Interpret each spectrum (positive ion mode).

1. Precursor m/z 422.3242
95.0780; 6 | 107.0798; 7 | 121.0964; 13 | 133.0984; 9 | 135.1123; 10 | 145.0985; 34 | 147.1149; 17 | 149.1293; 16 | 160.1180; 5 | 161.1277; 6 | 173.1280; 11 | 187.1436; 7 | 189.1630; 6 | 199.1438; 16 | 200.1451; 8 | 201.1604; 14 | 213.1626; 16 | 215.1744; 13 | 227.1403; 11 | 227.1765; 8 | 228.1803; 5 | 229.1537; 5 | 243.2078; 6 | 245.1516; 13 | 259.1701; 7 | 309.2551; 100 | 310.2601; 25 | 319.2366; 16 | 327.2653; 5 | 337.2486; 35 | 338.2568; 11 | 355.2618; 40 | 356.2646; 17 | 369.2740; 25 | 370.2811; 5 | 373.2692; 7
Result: [M+NH4]+ of C25H40O4; probably methyl (3alpha)-3-hydroxy-12-oxocholan-24-oate, COC(=O)CCC(C)C1CCC2C3CCC4CC(O)CCC4(C)C3CC(=O)C12C or a near isomer. tR 414 s.
Possible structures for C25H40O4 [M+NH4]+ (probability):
34% methyl (3alpha)-3-hydroxy-12-oxocholan-24-oate, COC(=O)CCC(C)C1CCC2C3CCC4CC(O)CCC4(C)C3CC(=O)C12C
9% COC1CCC2(C)C(CCC3C2CC(=O)C2(C)C(C(C)CCC(=O)O)CCC32)C1
3% COC(=O)CCC(C)C1CCC2C3CCC4CCCCC4(C)C3C(O)C(=O)C12C
54% none of these
Peak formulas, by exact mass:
145.0985 C11H13+
147.1149 C11H15+
189.1630 C14H21+
201.1604 C15H21+
213.1626 C16H21+
227.1403 C16H19O+ (C9H25NO3 lost)
227.1765 C17H23+ (C8H21NO4 lost)
243.2078 C18H27+ (C7H17NO4 lost)
309.2551 C23H33+ (C2H11NO4 lost)
319.2366 C24H31+ (CH13NO4 lost)
327.2653 C23H35O+ (C2H9NO3 lost)
337.2486 C24H33O+ (CH11NO3 lost)
338.2568 C24H34O+•
369.2740 C25H37O2+ (2 H2O + NH3 lost)
373.2692 C24H37O3+ (CH7NO lost)

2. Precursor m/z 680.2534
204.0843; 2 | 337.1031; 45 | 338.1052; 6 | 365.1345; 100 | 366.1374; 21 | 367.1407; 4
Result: Formula candidates: C32H42NO15+, score 0.34. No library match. tR 417 s.

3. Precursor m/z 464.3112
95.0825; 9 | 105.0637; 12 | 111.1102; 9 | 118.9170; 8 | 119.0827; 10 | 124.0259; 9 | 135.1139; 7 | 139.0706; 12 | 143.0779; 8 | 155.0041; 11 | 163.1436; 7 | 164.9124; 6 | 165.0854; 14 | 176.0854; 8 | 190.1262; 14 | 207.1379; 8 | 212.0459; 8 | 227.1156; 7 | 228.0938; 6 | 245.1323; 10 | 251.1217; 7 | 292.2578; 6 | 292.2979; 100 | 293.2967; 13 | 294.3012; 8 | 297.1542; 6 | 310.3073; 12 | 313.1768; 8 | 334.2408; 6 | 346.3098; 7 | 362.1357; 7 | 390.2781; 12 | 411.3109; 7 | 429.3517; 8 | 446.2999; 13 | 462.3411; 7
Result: Best ion formula, uncertain: C23H47NO6P+. tR 420 s.
Peak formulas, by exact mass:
292.2979 C20H38N+ (C3H9O6P lost)
310.3073 C20H40NO+ (C3H7O5P lost)
446.2999 C23H45NO5P+ (H2O lost)

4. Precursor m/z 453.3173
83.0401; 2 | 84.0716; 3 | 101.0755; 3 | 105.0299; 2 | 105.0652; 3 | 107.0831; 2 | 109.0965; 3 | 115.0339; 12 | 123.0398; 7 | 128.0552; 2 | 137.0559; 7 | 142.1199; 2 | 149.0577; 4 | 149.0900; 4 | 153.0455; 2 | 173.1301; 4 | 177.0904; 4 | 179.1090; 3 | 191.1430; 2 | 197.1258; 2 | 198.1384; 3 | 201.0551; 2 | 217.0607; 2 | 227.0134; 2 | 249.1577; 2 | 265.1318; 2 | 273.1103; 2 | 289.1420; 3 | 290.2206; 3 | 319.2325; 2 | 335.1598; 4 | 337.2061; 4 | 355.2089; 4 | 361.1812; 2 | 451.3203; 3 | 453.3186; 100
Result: By mass alone: 173.1301 C13H17+, 149.0900 C5H13N2O3+. Formula: undetermined. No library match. tR 421 s.

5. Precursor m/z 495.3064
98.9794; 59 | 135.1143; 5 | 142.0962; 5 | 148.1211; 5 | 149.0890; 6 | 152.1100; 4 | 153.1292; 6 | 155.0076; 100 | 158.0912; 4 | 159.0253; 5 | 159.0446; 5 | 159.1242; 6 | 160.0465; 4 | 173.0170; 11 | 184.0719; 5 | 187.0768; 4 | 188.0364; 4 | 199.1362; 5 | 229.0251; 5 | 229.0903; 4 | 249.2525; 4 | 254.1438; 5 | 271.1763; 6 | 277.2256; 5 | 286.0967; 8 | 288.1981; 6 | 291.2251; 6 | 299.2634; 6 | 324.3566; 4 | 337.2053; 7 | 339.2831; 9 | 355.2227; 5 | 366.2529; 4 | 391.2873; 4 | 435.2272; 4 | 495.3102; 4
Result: Best ion formula, uncertain: C24H48O8P+. tR 421 s.
Peak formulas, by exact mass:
135.1143 C10H15+
155.0076 C3H8O5P+
355.2227 C16H36O6P+ (C8H12O2 lost)

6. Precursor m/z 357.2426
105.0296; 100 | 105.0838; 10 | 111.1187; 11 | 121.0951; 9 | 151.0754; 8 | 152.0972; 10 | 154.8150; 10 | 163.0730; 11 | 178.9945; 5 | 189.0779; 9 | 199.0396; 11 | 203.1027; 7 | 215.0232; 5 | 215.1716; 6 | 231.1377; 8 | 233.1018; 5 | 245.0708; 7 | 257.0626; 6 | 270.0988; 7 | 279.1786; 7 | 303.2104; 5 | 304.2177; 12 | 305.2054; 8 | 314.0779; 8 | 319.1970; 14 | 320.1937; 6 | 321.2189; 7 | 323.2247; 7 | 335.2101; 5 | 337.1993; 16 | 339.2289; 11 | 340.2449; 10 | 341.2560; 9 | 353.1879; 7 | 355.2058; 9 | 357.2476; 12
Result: Best ion formula, uncertain: C23H33O3+. Some main peaks are unassigned, so the spectrum may be mixed. tR 424 s.

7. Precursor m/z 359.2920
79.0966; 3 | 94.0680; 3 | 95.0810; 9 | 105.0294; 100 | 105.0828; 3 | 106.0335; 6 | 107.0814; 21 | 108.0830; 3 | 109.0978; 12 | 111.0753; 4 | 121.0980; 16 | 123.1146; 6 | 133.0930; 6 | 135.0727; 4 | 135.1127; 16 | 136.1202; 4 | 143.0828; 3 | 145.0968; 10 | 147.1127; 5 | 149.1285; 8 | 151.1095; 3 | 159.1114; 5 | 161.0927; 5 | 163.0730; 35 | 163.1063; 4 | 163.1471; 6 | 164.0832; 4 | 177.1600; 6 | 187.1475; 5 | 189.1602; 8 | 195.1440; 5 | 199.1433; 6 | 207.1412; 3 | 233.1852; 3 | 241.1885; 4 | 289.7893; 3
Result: Best ion formula, uncertain: C24H39O2+. Some main peaks are unassigned, so the spectrum may be mixed. tR 433 s.

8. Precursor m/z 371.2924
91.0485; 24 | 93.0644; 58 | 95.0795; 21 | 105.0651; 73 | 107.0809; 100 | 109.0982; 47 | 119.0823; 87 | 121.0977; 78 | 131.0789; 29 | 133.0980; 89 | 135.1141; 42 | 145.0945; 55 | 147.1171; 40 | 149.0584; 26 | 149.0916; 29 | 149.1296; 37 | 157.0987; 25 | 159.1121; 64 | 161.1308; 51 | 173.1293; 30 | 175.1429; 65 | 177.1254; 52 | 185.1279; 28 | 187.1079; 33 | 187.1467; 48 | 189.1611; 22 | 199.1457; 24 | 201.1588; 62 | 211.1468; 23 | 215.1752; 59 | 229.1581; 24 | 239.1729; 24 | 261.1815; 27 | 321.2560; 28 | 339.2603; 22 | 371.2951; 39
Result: The ion is C25H39O2+. This scan alone may not settle the call. Some main peaks are unassigned, so the spectrum may be mixed. tR 434 s.

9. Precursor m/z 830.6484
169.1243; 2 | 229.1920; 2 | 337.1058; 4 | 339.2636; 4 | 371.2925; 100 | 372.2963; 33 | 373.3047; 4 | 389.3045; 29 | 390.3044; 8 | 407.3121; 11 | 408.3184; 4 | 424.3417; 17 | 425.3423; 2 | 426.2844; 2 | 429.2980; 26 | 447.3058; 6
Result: Best ion formula, uncertain: C50H88NO8+. Another ion of the same compound would help confirm this. tR 435 s.
Peak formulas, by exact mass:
371.2925 C25H39O2+
389.3045 C28H39N+•
407.3121 C25H43O4+
447.3058 C27H43O5+

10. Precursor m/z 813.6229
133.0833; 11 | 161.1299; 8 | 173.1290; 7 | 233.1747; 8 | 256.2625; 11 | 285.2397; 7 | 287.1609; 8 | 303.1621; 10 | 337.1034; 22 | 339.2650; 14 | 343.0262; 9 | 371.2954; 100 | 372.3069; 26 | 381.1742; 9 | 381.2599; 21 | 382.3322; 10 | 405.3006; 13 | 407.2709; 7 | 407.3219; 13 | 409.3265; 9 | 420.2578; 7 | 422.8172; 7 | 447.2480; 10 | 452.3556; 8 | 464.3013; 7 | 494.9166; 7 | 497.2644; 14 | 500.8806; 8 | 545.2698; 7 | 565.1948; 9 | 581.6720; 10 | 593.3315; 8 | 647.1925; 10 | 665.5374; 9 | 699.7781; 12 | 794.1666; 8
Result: The ion is C50H85O8+. This scan alone may not settle the call. tR 436 s.

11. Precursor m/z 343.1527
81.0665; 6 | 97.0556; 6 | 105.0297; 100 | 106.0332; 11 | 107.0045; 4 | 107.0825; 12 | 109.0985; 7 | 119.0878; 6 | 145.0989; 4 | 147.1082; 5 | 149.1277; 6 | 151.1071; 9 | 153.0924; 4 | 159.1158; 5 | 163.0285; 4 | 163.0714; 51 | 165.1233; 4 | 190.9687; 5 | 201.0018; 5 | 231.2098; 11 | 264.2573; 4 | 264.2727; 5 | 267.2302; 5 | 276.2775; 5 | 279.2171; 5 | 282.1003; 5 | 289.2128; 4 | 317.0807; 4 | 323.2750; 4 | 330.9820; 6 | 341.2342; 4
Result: The ion is C20H23O5+. This scan alone may not settle the call. Some main peaks are unassigned, so the spectrum may be mixed. tR 437 s.

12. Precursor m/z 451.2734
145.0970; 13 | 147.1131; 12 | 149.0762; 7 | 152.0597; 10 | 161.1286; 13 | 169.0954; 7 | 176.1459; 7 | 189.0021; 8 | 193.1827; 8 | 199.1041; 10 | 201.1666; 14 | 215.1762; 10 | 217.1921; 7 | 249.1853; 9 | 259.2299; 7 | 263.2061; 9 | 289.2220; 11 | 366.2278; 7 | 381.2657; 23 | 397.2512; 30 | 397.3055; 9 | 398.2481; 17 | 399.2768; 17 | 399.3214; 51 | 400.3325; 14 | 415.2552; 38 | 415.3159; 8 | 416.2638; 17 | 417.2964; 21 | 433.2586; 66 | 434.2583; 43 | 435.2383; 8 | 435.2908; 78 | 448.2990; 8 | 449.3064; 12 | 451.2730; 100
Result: Losses from the precursor: H2O to 433.2586. Formula: undetermined. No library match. tR 439 s.

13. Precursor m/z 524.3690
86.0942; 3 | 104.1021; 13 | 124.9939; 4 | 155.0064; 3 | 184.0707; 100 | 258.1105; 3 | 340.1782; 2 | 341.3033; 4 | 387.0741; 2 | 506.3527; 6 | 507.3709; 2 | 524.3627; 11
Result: The ion is C26H55NO7P+. Likely class: Glycerophospholipids. This scan alone may not settle the call. tR 442 s.
Peak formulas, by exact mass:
184.0707 C5H15NO4P+
506.3527 C26H53NO6P+ (H2O lost)
524.3627 C26H55NO7P+ precursor

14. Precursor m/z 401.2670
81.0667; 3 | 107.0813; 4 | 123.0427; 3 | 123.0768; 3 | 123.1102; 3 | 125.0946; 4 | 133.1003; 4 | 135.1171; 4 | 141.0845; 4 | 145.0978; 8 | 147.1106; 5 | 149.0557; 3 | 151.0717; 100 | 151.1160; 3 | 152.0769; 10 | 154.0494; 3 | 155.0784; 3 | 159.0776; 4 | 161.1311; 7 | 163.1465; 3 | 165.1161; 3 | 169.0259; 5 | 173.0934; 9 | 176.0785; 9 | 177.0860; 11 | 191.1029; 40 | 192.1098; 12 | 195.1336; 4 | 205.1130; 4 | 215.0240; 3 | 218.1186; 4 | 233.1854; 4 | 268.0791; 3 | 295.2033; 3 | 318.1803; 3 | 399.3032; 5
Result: Ion C25H37O4+, likely [M+H]+ of C25H36O4; structure open. Some main peaks are unassigned, so the spectrum may be mixed. tR 445 s.

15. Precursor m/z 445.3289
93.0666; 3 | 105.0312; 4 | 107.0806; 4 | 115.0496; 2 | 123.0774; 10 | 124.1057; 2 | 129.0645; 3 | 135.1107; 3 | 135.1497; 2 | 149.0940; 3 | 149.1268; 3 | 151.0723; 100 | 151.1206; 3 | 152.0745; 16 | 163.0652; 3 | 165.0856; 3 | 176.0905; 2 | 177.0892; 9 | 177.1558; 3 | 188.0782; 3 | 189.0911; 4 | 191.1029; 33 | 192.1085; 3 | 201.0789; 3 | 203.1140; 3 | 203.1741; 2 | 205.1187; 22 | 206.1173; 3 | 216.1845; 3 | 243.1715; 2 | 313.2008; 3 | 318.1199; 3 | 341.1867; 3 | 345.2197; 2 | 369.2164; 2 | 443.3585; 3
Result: Best ion formula, uncertain: C28H45O4+. This scan alone may not settle the call. Some main peaks are unassigned, so the spectrum may be mixed. tR 446 s.

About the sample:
Organism: Mus musculus
MS platform: maXis
Sample: strain: C57BL/6NHsd; material: feces
Data set: Letrozole Treated Mice Fecal Metabolome
